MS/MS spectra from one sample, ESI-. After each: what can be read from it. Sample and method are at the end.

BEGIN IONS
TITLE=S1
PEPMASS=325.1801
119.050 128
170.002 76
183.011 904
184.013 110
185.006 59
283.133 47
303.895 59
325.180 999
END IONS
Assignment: Likely iron adduct ion: FeC12H33N2O4-. (p = 0.54). Observed at 470 s. Energy setting: 15.

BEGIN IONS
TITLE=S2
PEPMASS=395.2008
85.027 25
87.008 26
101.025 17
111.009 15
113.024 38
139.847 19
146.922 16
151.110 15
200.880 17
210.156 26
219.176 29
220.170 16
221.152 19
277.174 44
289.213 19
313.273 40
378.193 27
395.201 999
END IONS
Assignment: No annotation. Observed at 452 s. Energy setting: 15.

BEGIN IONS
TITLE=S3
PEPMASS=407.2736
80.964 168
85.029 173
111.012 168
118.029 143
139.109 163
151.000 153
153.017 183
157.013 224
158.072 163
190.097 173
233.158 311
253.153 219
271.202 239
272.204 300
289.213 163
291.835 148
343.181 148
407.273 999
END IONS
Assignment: Not annotated. Observed at 414 s. Energy setting: 15.

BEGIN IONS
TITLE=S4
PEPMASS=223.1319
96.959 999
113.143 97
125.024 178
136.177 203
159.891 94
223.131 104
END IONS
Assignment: Composition C13H19O3-; not identified further. A better scan would help confirm this. Some main peaks are unassigned, so the spectrum may be mixed. Observed at 466 s. Energy setting: 15.

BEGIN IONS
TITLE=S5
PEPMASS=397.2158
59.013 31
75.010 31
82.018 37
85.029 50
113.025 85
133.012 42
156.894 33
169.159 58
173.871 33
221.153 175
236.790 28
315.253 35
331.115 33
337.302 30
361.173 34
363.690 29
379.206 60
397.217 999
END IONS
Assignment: Precursor loses H2O to 379.206. Formula candidates: C20H33N2O4S- 0.29. Observed at 461 s. Energy setting: 15.

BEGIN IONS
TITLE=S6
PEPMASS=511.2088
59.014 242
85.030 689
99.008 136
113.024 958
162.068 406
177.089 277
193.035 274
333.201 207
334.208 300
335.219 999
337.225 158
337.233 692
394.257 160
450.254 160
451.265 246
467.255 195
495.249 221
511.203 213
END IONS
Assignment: Unassigned. Observed at 419 s. Energy setting: 15.

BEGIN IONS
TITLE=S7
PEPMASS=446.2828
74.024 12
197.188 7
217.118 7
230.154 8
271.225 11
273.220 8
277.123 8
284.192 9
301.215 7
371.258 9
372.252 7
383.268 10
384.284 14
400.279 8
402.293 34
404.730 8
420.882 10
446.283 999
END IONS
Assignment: Precursor loses CO2 to 402.293, CH2O2 to 400.279. Observed at 441 s. Energy setting: 15.

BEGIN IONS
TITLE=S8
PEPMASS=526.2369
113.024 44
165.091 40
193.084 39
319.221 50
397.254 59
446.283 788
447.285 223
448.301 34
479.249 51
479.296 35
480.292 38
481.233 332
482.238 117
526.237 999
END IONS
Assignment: Precursor loses SO3 to 446.283. Observed at 405 s. Energy setting: 15.

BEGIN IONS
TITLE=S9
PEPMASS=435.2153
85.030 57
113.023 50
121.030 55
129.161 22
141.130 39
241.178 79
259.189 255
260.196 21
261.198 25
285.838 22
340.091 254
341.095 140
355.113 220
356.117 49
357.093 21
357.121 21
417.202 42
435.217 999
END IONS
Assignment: Not annotated. Observed at 410 s. Energy setting: 15.

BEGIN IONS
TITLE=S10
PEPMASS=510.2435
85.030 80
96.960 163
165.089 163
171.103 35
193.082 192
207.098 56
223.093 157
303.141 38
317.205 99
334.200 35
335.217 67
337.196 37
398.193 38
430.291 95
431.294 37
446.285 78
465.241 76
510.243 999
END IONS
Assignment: Not annotated. Observed at 438 s. Energy setting: 15.

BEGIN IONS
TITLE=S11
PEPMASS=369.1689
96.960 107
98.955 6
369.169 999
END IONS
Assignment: Ion formula probably C22H25O5-. May be an in-source fragment. Observed at 432 s. Energy setting: 15.

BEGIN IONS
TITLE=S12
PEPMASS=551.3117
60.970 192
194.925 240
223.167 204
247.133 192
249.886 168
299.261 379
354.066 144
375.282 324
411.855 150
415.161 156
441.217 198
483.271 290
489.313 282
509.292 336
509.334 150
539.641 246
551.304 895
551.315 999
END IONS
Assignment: Precursor loses C6H8O6 to 375.282. Observed at 470 s. Energy setting: 15.

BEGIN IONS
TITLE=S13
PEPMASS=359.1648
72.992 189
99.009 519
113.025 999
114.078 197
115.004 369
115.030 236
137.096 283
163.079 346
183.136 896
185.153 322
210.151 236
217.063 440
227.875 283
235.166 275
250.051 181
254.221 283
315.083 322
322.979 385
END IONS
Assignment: No annotation. Observed at 445 s. Energy setting: 15.

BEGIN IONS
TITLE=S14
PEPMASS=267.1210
163.112 132 C11H15O-
177.127 80 C12H17O-
179.143 999 C12H19O-
180.146 98
223.132 950
224.136 143
END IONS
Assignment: C14H19O5-; most likely C14H20O5 as [M-H]-. No structure assigned. A better scan would help confirm this. (p = 0.83). Observed at 464 s. Energy setting: 15.
Ranked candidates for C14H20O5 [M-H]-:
- CCCCCc1oc(CCC(=O)O)c(C(=O)O)c1C, p=0.31
- 2-(1-carboxyethyl)-4-methyl-5-pentylfuran-3-carboxylic acid, CCCCCc1oc(C(C)C(=O)O)c(C(=O)O)c1C, p=0.03
- other, p=0.66

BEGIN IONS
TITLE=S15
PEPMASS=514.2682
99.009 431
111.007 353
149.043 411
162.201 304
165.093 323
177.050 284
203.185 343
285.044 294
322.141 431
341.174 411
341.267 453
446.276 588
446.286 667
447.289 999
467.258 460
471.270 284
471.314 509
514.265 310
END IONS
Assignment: Unknown. Observed at 442 s. Energy setting: 15.

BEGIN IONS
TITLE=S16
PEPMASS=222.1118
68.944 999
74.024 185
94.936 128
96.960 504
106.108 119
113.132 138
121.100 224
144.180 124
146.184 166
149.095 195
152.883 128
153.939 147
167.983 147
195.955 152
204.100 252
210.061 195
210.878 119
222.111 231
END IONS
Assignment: Ion formula probably C12H16NO3-. A better scan would help confirm this. Some main peaks are unassigned, so the spectrum may be mixed. Observed at 412 s. Energy setting: 15.

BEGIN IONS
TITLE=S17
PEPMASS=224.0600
60.165 405
80.119 189
95.951 207
96.960 999 HO4S-
END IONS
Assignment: Ion formula probably C7H14NO5S-. A better scan would help confirm this. (p = 0.72). Observed at 473 s. Energy setting: 15.

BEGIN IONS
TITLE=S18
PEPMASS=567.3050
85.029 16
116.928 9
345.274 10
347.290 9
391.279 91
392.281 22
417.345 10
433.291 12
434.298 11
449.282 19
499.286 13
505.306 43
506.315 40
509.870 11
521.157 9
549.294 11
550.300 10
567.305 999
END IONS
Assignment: Precursor loses H2O to 549.294. Formula candidates: C25H48N2O10P- 0.36; C32H43N2O7- 0.33. Observed at 442 s. Energy setting: 15.

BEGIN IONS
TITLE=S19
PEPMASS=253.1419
115.075 67
115.079 143
121.031 67
134.037 90
137.120 81
163.110 59
166.009 102
169.155 77
175.114 63 C12H15O-
179.143 999 C12H19O-
180.143 83
180.147 195
182.161 61
187.005 59
191.141 167
191.147 78
201.912 82
253.142 314 precursor
END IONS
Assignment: C14H21O4-; most likely C14H22O4 as [M-H]-. No structure assigned. A better scan would help confirm this. (p = 0.92). Observed at 457 s. Energy setting: 15.

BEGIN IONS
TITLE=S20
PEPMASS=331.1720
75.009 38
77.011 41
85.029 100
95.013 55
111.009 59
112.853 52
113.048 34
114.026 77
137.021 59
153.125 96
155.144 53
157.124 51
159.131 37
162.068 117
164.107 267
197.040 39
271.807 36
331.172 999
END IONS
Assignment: Unassigned. Observed at 416 s. Energy setting: 15.

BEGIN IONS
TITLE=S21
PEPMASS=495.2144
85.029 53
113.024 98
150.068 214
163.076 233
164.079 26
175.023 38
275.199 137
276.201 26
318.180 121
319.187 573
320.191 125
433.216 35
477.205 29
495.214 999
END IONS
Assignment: Formula candidates: C24H35N2O7S- 0.17. Observed at 416 s. Energy setting: 15.

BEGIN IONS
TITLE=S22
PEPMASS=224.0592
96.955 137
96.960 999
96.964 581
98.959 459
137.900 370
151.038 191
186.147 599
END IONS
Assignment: Ion formula probably C7H14NO5S-. A better scan would help confirm this. Some main peaks are unassigned, so the spectrum may be mixed. Observed at 445 s. Energy setting: 15.

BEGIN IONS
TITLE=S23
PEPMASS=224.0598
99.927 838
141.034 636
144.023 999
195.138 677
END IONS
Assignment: Ion formula probably C7H14NO5S-. A better scan would help confirm this. Some main peaks are unassigned, so the spectrum may be mixed. Observed at 482 s. Energy setting: 15.

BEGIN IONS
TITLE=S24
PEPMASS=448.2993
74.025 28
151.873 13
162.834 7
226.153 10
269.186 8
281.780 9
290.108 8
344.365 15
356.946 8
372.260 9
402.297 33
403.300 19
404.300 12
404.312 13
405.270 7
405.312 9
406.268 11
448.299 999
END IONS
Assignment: Precursor loses CO2 to 404.312, CH2O2 to 402.297. Formula candidates: C25H42N3O2S- 0.10. Observed at 436 s. Energy setting: 15.

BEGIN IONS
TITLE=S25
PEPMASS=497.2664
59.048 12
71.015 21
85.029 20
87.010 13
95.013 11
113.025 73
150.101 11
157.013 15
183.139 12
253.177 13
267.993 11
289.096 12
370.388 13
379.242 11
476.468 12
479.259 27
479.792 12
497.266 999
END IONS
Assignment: Precursor loses H2O to 479.259. Observed at 420 s. Energy setting: 15.

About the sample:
Acquired on: Waters SYNAPT G2-S
